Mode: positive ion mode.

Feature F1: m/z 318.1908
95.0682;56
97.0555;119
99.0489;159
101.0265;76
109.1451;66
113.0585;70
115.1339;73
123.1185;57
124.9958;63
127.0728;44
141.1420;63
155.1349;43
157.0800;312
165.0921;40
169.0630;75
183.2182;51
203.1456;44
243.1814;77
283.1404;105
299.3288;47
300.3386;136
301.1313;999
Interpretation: Composition C15H28NO6+; not identified further. This scan alone may not settle the call. Some main peaks are unassigned, so the spectrum may be mixed. Elutes at 9.7 min.

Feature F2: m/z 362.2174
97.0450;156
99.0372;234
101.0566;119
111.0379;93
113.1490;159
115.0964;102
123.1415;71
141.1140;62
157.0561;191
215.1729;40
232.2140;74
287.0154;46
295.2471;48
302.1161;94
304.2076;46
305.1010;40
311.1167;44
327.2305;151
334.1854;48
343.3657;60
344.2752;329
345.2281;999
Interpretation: Composition C17H32NO7+; not identified further. This scan alone may not settle the call. Some main peaks are unassigned, so the spectrum may be mixed. Elutes at 10.0 min.

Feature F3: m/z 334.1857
97.0647;999 = C6H9O+
99.0440;681 = C5H7O2+
101.0597;765 = C5H9O2+
109.1016;223 = C8H13+
111.0798;238 = C7H11O+
113.0599;403 = C6H9O2+
115.0754;630 = C6H11O2+
119.0857;212 = C9H11+
120.0888;348
123.0803;352 = C8H11O+
144.0534;213
157.0864;235 = C8H13O3+
213.2438;202
215.1288;284 = C11H19O4+
231.2233;202
232.0631;243
246.2830;164
274.1808;215
301.9353;195
316.1899;357
316.2246;282
Interpretation: Tentative composition C15H28NO7+. This scan alone may not settle the call. Estimated probability 0.80. Elutes at 9.9 min.

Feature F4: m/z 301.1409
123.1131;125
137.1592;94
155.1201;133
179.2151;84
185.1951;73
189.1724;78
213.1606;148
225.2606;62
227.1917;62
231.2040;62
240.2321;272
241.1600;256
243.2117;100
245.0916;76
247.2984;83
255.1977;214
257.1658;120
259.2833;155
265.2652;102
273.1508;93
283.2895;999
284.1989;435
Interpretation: Composition C16H22NaO4+; not identified further. This ion alone may not settle the call. Some main peaks are unassigned, so the spectrum may be mixed. Elutes at 9.7 min.

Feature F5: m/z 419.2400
95.0855;421 = C7H11+
97.0648;379 = C6H9O+
109.1007;838 = C8H13+
123.0413;402
123.0806;999 = C8H11O+
123.1170;549 = C9H15+
129.0928;299
130.8553;279
190.1581;287
267.8673;332
268.2263;290
290.2087;315
331.3006;315
359.1730;385
401.2999;427
Interpretation: Tentative composition C24H35O6+. This spectrum alone may not be enough to confirm it. Estimated probability 0.55. Elutes at 9.9 min.

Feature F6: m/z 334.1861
97.0647;999 = C6H9O+
99.0437;745 = C5H7O2+
101.0595;917 = C5H9O2+
109.0648;306 = C7H9O+
111.0426;207
113.0603;464 = C6H9O2+
115.0750;361 = C6H11O2+
119.0860;407 = C9H11+
120.0882;315
131.0700;365 = C6H11O3+
132.0393;212
316.1901;593
316.2276;381
Interpretation: Tentative composition C15H28NO7+. This spectrum alone may not be enough to confirm it. Estimated probability 0.82. Elutes at 9.7 min.

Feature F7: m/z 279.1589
121.1012;42 = C9H13+
123.0441;30
135.0816;42
137.0964;121 = C9H13O+
149.0236;999 = C8H5O3+
151.1121;50 = C10H15O+
177.1288;31
185.0944;35
191.1051;47
215.1385;34
219.1026;38
221.1166;49 = C13H17O3+
233.1150;50
243.1382;49 = C16H19O2+
261.1474;60
261.1843;69
261.2224;87
279.1569;457 = precursor
Interpretation: Ion C16H23O4+, likely [M+H]+ of C16H22O4; structure open. Likely class: Benzene and substituted derivatives. Estimated probability 0.87. Elutes at 9.8 min.
Structure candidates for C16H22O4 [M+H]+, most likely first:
  Dibutyl phthalate, CCCCOC(=O)c1ccccc1C(=O)OCCCC, p=0.09
  Octyl hydrogen phthalate, CCCCCCCCOC(=O)c1ccccc1C(=O)O, p=0.04
  Diisobutyl phthalate, CC(C)COC(=O)c1ccccc1C(=O)OCC(C)C, p=0.03
  something else, p=0.84

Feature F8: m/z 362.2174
91.0539;320 = C7H7+
93.0702;138 = C7H9+
97.0646;721 = C6H9O+
99.0440;999 = C5H7O2+
101.0598;280 = C5H9O2+
111.0807;229 = C7H11O+
113.0598;616 = C6H9O2+
115.0757;449 = C6H11O2+
119.0858;438 = C9H11+
120.0889;276
121.1011;133 = C9H13+
123.0807;288 = C8H11O+
125.0600;129 = C7H9O2+
131.0704;149 = C6H11O3+
132.1397;165
135.1176;152 = C10H15+
140.0299;153
157.0852;310 = C8H13O3+
212.0484;119
268.2969;140
269.3037;508
276.3457;104
Interpretation: Tentative composition C17H32NO7+. Estimated probability 0.59. Elutes at 10.0 min.

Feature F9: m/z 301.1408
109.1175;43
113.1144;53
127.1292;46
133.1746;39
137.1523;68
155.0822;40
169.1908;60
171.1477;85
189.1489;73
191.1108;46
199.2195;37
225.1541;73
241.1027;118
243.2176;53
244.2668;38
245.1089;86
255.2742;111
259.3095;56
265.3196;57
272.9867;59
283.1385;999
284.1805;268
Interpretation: Composition C16H22NaO4+; not identified further. This ion alone may not settle the call. Some main peaks are unassigned, so the spectrum may be mixed. Elutes at 9.9 min.

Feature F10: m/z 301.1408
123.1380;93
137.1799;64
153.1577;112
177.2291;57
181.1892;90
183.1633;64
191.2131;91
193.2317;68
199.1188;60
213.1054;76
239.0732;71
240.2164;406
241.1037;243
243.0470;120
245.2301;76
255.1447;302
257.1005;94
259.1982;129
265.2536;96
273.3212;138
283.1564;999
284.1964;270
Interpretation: Tentative composition C16H22NaO4+. This scan alone may not settle the call. Some main peaks are unassigned, so the spectrum may be mixed. Elutes at 10.1 min.

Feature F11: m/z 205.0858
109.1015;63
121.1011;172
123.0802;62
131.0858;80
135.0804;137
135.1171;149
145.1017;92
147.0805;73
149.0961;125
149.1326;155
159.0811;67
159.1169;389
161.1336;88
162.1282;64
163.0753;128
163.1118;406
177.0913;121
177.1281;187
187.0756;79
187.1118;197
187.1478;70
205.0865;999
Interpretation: Tentative composition C12H13O3+. This scan alone may not settle the call. Elutes at 9.9 min.

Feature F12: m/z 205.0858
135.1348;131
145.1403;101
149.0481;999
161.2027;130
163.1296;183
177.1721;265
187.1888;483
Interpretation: Tentative composition C12H13O3+. This scan alone may not settle the call. Some main peaks are unassigned, so the spectrum may be mixed. Elutes at 9.9 min.

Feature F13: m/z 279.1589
109.1007;55 = C8H13+
137.0963;162 = C9H13O+
149.0237;999 = C8H5O3+
151.1117;59 = C10H15O+
151.1514;42
191.1042;82
195.1396;35
201.1651;32
219.1010;44 = C13H15O3+
219.1732;34
221.1177;47 = C13H17O3+
221.1563;31
233.1143;43
243.1369;56
243.2107;44
261.1114;41
261.1498;80 = C16H21O3+
261.1854;64
261.2215;79
279.1577;538 = precursor
Interpretation: Ion C16H23O4+, likely [M+H]+ of C16H22O4; structure open. Likely class: Benzene and substituted derivatives. This scan alone may not settle the call. Estimated probability 0.83. Elutes at 10.0 min.
Structure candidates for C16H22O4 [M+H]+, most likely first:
  Dibutyl phthalate, CCCCOC(=O)c1ccccc1C(=O)OCCCC, p=0.12
  Octyl hydrogen phthalate, CCCCCCCCOC(=O)c1ccccc1C(=O)O, p=0.04
  Diisobutyl phthalate, CC(C)COC(=O)c1ccccc1C(=O)OCC(C)C, p=0.03
  something else, p=0.81

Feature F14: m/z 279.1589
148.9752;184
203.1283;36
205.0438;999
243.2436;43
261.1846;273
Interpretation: Composition C16H23O4+; not identified further. This scan alone may not settle the call. Some main peaks are unassigned, so the spectrum may be mixed. Elutes at 10.0 min.

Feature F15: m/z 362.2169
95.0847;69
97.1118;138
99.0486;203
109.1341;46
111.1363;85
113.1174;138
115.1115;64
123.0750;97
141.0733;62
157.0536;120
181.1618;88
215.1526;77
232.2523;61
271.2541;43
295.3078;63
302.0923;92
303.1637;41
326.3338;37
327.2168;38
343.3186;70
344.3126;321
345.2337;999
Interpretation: Composition C17H32NO7+; not identified further. This scan alone may not settle the call. Some main peaks are unassigned, so the spectrum may be mixed. Elutes at 9.8 min.

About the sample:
Species: Homo sapiens
Instrument: LTQ Orbitrap Velos
Extract: chloroform/methanol lipid phase (MPLEx)
Time: 24 h
Material: hepatocarcinoma cell line cells
Method: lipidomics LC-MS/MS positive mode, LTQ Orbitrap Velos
Treatment: mock infection (no virus)
Dataset: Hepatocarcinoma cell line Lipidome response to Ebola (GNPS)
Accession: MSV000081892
